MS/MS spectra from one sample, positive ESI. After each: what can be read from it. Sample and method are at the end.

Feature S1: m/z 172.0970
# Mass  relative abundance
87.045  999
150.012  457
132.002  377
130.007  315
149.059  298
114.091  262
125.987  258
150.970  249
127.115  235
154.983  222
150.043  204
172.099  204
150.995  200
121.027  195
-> Likely formula C8H13NO3 ([M+H]+, ion C8H14NO3+). Some main peaks are unassigned, so the spectrum may be mixed. tR 227 s.

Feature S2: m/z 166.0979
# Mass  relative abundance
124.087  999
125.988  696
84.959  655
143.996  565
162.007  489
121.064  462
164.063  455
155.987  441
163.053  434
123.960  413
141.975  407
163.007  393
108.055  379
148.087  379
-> Losses from the precursor: H2O to 148.087, C2H2O to 124.087. tR 229 s.

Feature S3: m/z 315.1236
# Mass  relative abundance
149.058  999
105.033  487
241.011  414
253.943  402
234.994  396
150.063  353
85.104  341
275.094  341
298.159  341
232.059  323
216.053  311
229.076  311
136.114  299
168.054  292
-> Ion formula probably C18H19O5+. Some main peaks are unassigned, so the spectrum may be mixed. tR 231 s.

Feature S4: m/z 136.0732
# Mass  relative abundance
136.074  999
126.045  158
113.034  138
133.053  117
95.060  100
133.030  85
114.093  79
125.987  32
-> Not annotated. tR 252 s.

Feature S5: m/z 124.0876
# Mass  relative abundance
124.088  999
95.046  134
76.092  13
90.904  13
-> Ion formula probably C6H10N3+. tR 268 s.

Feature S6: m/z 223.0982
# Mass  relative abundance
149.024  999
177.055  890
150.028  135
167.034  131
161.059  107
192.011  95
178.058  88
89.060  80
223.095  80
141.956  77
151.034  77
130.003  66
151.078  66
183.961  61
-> Likely Diethyl phthalate, CCOC(=O)c1ccccc1C(=O)OCC (C12H14O4, [M+H]+). This scan alone may not settle the call. (p = 0.89). tR 288 s.
Ranked candidates for C12H14O4 [M+H]+: Diethyl phthalate, CCOC(=O)c1ccccc1C(=O)OCC (0.89) | other (0.11)
Assigned peaks: 223.095: C12H15O4+ (precursor) | 177.055: C10H9O3+ (C2H6O lost) | 167.034: C8H7O4+ (C4H8 lost) | 161.059: C10H9O2+ (C2H6O2 lost) | 149.024: C8H5O3+ (C4H10O lost) | 89.060: C4H9O2+

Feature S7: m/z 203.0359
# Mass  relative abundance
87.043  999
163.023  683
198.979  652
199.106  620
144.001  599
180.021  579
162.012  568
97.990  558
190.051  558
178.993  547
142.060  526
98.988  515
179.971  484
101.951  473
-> Low-mass fragments fit 142.060 C5H8N3O2+. tR 288 s.

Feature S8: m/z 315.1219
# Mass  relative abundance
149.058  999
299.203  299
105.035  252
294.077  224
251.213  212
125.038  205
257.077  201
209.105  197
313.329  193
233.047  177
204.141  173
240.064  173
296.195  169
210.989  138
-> Ion formula probably C18H19O5+. This scan alone may not settle the call. Some main peaks are unassigned, so the spectrum may be mixed. tR 330 s.

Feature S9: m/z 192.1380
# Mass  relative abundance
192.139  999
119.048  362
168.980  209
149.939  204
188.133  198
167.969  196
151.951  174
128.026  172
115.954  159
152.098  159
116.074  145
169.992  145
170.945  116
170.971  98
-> Ion formula C12H18NO+; adduct and structure open. This scan alone may not settle the call. Some main peaks are unassigned, so the spectrum may be mixed. tR 332 s.

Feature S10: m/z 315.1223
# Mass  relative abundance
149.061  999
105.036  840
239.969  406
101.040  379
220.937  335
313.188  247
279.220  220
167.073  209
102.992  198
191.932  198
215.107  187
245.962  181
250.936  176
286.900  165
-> Likely Diethylene glycol dibenzoate, O=C(OCCOCCOC(=O)c1ccccc1)c1ccccc1 (C18H18O5, [M+H]+). Some main peaks are unassigned, so the spectrum may be mixed. tR 334 s.

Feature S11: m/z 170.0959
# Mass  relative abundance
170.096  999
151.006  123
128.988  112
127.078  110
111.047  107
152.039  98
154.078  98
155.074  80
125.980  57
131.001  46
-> Ion formula probably C12H12N+. This scan alone may not settle the call. tR 336 s.

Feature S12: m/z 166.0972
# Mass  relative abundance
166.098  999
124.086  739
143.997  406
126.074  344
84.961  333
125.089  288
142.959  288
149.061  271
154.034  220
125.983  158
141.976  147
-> Ion formula probably C8H12N3O+. This scan alone may not settle the call. Some main peaks are unassigned, so the spectrum may be mixed. tR 337 s.

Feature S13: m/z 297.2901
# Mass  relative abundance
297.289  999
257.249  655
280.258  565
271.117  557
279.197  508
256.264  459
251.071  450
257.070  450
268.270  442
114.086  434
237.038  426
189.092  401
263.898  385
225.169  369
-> Ion formula probably C18H37N2O+. This scan alone may not settle the call. Some main peaks are unassigned, so the spectrum may be mixed. tR 344 s.

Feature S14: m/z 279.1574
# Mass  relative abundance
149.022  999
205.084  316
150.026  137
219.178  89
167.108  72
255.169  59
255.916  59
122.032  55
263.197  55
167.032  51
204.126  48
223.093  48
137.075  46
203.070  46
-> Likely formula C16H22O4 ([M+H]+, ion C16H23O4+). Class: Benzene and substituted derivatives. This scan alone may not settle the call. (p = 0.88). tR 388 s.
Ranked candidates for C16H22O4 [M+H]+: Dibutyl phthalate, CCCCOC(=O)c1ccccc1C(=O)OCCCC (0.30) | di-sec-butyl phthalate, CCC(C)OC(=O)c1ccccc1C(=O)OC(C)CC (0.05) | Dibutyl terephthalate, CCCCOC(=O)c1ccc(C(=O)OCCCC)cc1 (0.03) | other (0.62)
Assigned peaks: 167.108: C10H15O2+ | 149.022: C8H5O3+

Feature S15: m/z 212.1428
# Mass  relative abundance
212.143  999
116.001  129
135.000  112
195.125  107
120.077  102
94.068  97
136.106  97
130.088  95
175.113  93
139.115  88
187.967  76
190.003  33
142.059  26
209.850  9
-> Ion formula C15H18N+; adduct and structure open. This scan alone may not settle the call. tR 399 s.

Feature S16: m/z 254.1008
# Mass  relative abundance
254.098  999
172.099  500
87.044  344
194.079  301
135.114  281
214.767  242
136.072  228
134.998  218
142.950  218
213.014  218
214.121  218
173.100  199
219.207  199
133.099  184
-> Ion formula probably C10H17NNaO5+. tR 409 s.

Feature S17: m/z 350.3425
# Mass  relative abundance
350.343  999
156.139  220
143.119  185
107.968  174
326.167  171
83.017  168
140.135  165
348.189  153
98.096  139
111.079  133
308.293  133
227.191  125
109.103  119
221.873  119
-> Ion formula probably C23H44NO+. This ion alone may not settle the call. tR 423 s.

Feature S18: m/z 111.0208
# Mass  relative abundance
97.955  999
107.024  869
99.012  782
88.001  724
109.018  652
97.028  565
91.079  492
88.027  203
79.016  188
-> Likely formula C2H7O3P ([M+H]+, ion C2H8O3P+). Some main peaks are unassigned, so the spectrum may be mixed. tR 426 s.

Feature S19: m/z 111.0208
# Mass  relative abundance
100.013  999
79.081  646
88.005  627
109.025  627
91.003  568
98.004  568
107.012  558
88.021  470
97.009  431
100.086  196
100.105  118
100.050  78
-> Likely formula C2H7O3P ([M+H]+, ion C2H8O3P+). Some main peaks are unassigned, so the spectrum may be mixed. tR 443 s.

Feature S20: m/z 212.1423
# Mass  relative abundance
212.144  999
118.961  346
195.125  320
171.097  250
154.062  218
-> Ion formula probably C15H18N+. This scan alone may not settle the call. tR 446 s.

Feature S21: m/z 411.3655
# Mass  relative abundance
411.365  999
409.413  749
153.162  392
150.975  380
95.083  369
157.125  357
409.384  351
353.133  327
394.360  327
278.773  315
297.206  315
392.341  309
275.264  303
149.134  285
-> Low-mass fragments fit 149.134 C11H17+. tR 451 s.

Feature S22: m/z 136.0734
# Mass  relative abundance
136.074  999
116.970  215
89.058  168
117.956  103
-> Ion formula probably C6H11NNaO+. This ion alone may not settle the call. tR 457 s.

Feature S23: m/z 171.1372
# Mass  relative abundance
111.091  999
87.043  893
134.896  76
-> Ion formula probably C10H19O2+. This scan alone may not settle the call. tR 459 s.

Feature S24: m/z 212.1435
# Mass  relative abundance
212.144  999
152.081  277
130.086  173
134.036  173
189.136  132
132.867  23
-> Ion formula probably C15H18N+. tR 463 s.

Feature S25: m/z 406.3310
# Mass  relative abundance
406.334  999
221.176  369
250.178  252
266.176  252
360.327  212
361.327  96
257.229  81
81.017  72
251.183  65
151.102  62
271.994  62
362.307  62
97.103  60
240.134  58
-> Ion formula probably C25H44NO3+. This scan alone may not settle the call. tR 473 s.

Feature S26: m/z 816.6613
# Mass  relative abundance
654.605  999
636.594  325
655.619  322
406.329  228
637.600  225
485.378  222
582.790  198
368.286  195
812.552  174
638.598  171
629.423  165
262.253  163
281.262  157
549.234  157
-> A weak lead: HexCer 40:1;O4, C46H89NO10, [M+H]+. (p = 0.58). tR 480 s.
Assigned peaks: 654.605: C40H80NO5+ | 636.594: C40H78NO4+ | 262.253: C18H32N+

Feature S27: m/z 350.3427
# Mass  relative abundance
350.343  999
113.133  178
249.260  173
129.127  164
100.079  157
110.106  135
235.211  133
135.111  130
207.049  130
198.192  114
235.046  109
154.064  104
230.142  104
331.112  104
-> Ion formula probably C23H44NO+. tR 490 s.

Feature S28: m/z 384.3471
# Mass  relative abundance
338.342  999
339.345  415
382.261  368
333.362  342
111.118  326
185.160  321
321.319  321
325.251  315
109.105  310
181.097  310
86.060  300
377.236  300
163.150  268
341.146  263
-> Ion formula probably C23H46NO3+. Some main peaks are unassigned, so the spectrum may be mixed. tR 505 s.

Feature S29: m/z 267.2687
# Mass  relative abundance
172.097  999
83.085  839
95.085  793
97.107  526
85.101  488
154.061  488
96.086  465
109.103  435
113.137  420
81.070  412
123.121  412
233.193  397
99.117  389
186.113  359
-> Likely formula C18H34O ([M+H]+, ion C18H35O+). tR 506 s.

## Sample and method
Sample origin: Pan troglodytes
Acquired on: maXis
Preparation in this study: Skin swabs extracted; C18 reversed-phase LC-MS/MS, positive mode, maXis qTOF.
Sample metadata: method: C18 reversed-phase, positive mode, maXis; material: skin swab
Data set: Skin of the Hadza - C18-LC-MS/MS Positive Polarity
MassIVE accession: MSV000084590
